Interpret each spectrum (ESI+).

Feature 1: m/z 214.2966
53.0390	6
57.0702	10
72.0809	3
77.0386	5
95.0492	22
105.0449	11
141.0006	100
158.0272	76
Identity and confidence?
No confident formula. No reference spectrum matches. tR 5.6 min. CE 30.

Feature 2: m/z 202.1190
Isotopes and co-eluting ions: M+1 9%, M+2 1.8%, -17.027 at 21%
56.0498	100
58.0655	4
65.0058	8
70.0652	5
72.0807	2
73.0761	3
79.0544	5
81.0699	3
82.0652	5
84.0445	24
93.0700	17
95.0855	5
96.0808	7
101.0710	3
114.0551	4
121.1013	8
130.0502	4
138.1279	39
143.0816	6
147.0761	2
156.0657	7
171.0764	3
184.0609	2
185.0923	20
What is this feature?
Precursor loses NH3 to 185.0923. Low-mass fragments fit 156.0657 C7H10NO3+, 143.0816 C6H11N2O2+, 138.1279 C9H16N+, 121.1013 C9H13+, 96.0808 C6H10N+, 93.0700 C7H9+, 84.0445 C4H6NO+, 82.0652 C5H8N+, 70.0652 C4H8N+, 56.0498 C3H6N+. No confident formula. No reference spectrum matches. tR 7.7 min. CE 30.

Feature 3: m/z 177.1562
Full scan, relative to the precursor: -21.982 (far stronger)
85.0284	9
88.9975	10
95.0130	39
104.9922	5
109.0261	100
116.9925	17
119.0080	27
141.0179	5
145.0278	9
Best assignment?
No confident formula. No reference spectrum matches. tR 7.6 min. CE 30.

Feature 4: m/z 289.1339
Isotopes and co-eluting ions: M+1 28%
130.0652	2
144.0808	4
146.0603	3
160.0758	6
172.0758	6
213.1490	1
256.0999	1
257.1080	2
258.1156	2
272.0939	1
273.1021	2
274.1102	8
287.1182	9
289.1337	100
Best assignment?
C19H17N2O+; most likely C19H16N2O as [M+H]+. No structure assigned. tR 6.0 min. CE 30.
Peak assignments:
m/z 289.1337 C19H17N2O+ (precursor)
m/z 274.1102 C18H14N2O+•
m/z 273.1021 C18H13N2O+ loss of CH4
m/z 258.1156 C18H14N2+•
m/z 257.1080 C18H13N2+ loss of CH4O
m/z 256.0999 C18H12N2+•
m/z 172.0758 C11H10NO+ loss of C8H7N
m/z 160.0758 C10H10NO+ loss of C9H7N
m/z 146.0603 C9H8NO+ loss of C10H9N
m/z 144.0808 C10H10N+ loss of C9H7NO
m/z 130.0652 C9H8N+ loss of C10H9NO

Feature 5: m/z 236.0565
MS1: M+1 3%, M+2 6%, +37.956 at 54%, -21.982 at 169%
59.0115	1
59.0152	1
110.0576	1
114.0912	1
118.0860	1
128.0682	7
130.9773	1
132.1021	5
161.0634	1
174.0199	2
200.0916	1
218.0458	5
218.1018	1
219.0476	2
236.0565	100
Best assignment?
[M+Na]+ of C6H15NO5S; best candidate, uncertain: O=S(=O)(O)CCN(CCO)CCO. Class: Organic sulfonic acids and derivatives. tR 7.5 min. CE 30.
Peak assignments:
m/z 236.0565 C6H15NNaO5S+ (precursor)
m/z 218.0458 C6H13NNaO4S+ loss of H2O
m/z 174.0199 C4H9NNaO3S+ loss of C2H6O2
m/z 132.1021 C6H14NO2+ loss of HNaO3S
m/z 130.9773 C2H4NaO3S+ loss of C4H11NO2
m/z 128.0682 C4H11NNaO2+ loss of C2H4O3S
m/z 118.0860 C5H12NO2+ loss of CH3NaO3S
m/z 114.0912 C6H12NO+ loss of H3NaO4S
m/z 110.0576 C4H9NNaO+ loss of C2H6O4S
Structure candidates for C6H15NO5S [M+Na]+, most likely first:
O=S(=O)(O)CCN(CCO)CCO 0.64
something else 0.36

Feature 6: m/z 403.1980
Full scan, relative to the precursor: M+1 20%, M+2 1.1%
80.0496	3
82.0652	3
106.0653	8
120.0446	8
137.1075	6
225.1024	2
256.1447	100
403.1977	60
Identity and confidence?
Ranked ion formulas (unconfirmed): C20H27N4O5+, score 0.89. If right, neutral C20H26N4O5, [M+H]+. Under C20H27N4O5+: fragments: 256.1447 C15H18N3O+, 137.1075 C8H13N2+, 120.0446 C7H6NO+, 106.0653 C7H8N+. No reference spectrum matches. tR 7.8 min. CE 30.

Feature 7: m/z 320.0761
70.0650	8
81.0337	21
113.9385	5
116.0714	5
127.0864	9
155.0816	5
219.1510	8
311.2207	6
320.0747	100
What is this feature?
Low-mass fragments fit 155.0816 C7H11N2O2+, 127.0864 C6H11N2O+, 81.0337 C5H5O+, 70.0650 C4H8N+. Ranked ion formulas (unconfirmed): C10H15ClN5O5+, score 0.16. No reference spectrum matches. tR 7.3 min. CE 30.

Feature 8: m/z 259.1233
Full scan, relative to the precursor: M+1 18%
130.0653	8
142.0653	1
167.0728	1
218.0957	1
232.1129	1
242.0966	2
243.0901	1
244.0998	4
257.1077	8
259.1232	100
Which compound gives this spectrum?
The ion is C18H15N2+. tR 6.0 min. CE 30.
Peak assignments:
m/z 259.1232 C18H15N2+ (precursor)
m/z 244.0998 C17H12N2+•
m/z 242.0966 C18H12N+ loss of NH3
m/z 232.1129 C17H14N+ loss of HCN
m/z 142.0653 C10H8N+ loss of C8H7N
m/z 130.0653 C9H8N+ loss of C9H7N

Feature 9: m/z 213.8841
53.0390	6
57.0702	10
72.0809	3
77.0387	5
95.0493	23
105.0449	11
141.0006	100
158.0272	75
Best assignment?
No confident formula. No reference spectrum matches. tR 6.3 min. CE 30.

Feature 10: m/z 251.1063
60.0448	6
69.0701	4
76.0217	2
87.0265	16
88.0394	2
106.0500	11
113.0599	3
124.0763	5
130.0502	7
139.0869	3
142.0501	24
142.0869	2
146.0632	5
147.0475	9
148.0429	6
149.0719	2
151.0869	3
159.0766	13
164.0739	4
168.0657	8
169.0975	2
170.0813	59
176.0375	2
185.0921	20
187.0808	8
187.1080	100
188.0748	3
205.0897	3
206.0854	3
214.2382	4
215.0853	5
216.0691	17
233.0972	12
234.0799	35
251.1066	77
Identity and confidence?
Precursor loses NH3 to 234.0799, H2O + NH3 to 216.0691. Low-mass fragments fit 159.0766 C6H11N2O3+, 130.0502 C5H8NO3+, 106.0500 C3H8NO3+, 60.0448 C2H6NO+. No confident formula. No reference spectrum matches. tR 6.6 min. CE 30.

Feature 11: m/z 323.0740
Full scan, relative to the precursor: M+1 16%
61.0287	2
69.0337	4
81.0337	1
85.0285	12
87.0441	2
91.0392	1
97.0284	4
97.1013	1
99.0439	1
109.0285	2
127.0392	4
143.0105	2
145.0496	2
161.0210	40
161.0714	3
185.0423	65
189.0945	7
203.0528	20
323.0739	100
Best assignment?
[M+Na]+ of C13H16O8; a weak lead is Benzoic acid + 1O, O-Hex, O=C(O)c1ccccc1OC1OC(CO)C(O)C(O)C1O or something close to it. Class: Organooxygen compounds. tR 7.5 min. CE 30.
Peak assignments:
m/z 323.0739 C13H16NaO8+ (precursor)
m/z 203.0528 C6H12NaO6+ loss of C7H4O2
m/z 185.0423 C6H10NaO5+ loss of C7H6O3
m/z 161.0210 C7H6NaO3+ loss of C6H10O5
m/z 127.0392 C6H7O3+ loss of C7H9NaO5
m/z 97.0284 C5H5O2+
m/z 85.0285 C4H5O2+
m/z 69.0337 C4H5O+
Structure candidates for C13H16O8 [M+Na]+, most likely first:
Benzoic acid + 1O, O-Hex, O=C(O)c1ccccc1OC1OC(CO)C(O)C(O)C1O 0.13
glucosyl salicylate, O=C(OC1OC(CO)C(O)C(O)C1O)c1ccccc1O 0.06
something else 0.81

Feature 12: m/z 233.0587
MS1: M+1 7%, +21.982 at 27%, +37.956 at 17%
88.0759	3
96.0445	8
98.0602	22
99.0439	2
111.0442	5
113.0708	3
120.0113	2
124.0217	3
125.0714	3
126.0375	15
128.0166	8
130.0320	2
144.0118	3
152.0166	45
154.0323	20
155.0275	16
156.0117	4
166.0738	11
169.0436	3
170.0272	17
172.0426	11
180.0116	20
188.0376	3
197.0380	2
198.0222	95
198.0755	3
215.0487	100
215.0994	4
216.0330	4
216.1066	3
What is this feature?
Precursor loses H2O to 215.0487, H2O + NH3 to 198.0222. Ranked ion formulas (unconfirmed): C8H13N2O4S+, score 0.85. If right, neutral C8H12N2O4S, [M+H]+. Under C8H13N2O4S+: fragment formulas: 215.0487 C8H11N2O3S+, 198.0222 C8H8NO3S+, 180.0116 C8H6NO2S+, 172.0426 C7H10NO2S+, 170.0272 C7H8NO2S+, 156.0117 C6H6NO2S+, 155.0275 C6H7N2OS+, 154.0323 C7H8NOS+, 152.0166 C7H6NOS+, 128.0166 C5H6NOS+, 126.0375 C6H8NS+, 111.0442 C6H7O2+, 98.0602 C5H8NO+, 96.0445 C5H6NO+. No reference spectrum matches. tR 7.8 min. CE 30.

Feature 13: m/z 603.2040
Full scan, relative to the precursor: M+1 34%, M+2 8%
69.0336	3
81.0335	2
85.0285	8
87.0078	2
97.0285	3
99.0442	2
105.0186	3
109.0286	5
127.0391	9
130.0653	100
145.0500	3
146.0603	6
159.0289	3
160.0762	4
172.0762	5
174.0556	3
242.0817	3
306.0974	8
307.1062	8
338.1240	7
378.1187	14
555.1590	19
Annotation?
C25H35N2O15+; most likely C25H31NO15 as [M+NH4]+. No structure assigned. tR 6.7 min. CE 30.
Peak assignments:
m/z 555.1590 C24H29NO14+•
m/z 378.1187 C18H20NO8+
m/z 338.1240 C16H20NO7+
m/z 306.0974 C15H16NO6+
m/z 172.0762 C11H10NO+
m/z 146.0603 C9H8NO+
m/z 130.0653 C9H8N+
m/z 127.0391 C6H7O3+
m/z 109.0286 C6H5O2+
m/z 85.0285 C4H5O2+

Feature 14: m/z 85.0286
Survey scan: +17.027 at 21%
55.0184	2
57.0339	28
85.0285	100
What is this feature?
C4H5O2+; most likely C4H4O2 as [M+H]+. No structure assigned. tR 6.3 min. CE 30.
Peak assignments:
m/z 85.0285 C4H5O2+ (precursor)
m/z 57.0339 C3H5O+ loss of CO
m/z 55.0184 C3H3O+ loss of CH2O
Structure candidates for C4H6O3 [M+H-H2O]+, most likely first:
T-HCA, O=C(O)C=CCO 0.11
something else 0.89

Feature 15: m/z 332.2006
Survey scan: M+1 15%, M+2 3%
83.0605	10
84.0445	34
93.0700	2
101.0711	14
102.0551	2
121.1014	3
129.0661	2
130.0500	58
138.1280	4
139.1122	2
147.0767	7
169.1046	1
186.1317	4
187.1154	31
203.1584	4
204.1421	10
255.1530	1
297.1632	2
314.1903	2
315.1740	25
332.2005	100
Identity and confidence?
Precursor loses NH3 to 315.1740. Ranked ion formulas (unconfirmed): C15H30N3O3S+, score 0.76. If right, neutral C15H29N3O3S, [M+H]+. Under C15H30N3O3S+: fragment formulas: 315.1740 C15H27N2O3S+, 204.1421 C10H22NOS+, 203.1584 C10H23N2S+, 187.1154 C10H19OS+, 186.1317 C10H20NS+, 147.0767 C5H11N2O3+, 138.1280 C9H16N+, 130.0500 C5H8NO3+, 129.0661 C5H9N2O2+, 121.1014 C9H13+, 101.0711 C4H9N2O+, 84.0445 C4H6NO+, 83.0605 C4H7N2+. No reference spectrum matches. tR 5.8 min. CE 30.

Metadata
Sample origin: Arabidopsis thaliana
Acquired on: Thermo Q Exactive HF hybrid Orbitrap
Sample: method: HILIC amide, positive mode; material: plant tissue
Project: Arabidopsis Nit1 knockout metabolomics
Accession: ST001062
